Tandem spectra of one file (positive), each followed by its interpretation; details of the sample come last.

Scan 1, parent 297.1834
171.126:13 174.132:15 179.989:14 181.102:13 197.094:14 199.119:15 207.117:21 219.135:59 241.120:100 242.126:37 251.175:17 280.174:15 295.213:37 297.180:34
Losses from the precursor: C4H8 to 241.120, C6H6 to 219.135. Retention time: 6.7 min.

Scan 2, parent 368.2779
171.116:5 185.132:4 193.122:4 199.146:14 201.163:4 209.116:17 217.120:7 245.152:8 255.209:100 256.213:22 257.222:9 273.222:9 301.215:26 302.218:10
Ion formula C21H38NO4+; adduct and structure open. A better scan would help confirm this. Retention time: 6.8 min.

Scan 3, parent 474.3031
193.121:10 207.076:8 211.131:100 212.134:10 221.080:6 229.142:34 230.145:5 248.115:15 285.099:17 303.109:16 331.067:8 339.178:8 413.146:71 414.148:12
Tentative composition C24H44NO8+. A better scan would help confirm this. Retention time: 6.8 min.

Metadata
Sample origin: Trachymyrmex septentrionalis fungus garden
Instrument: maXis
Method: C18 reversed phase, ESI, maXis Q-TOF
Material: fungus garden
Extract: dichloromethane/methanol
Title: NSF T septentrionalis Fungus Gardens Extracts 01
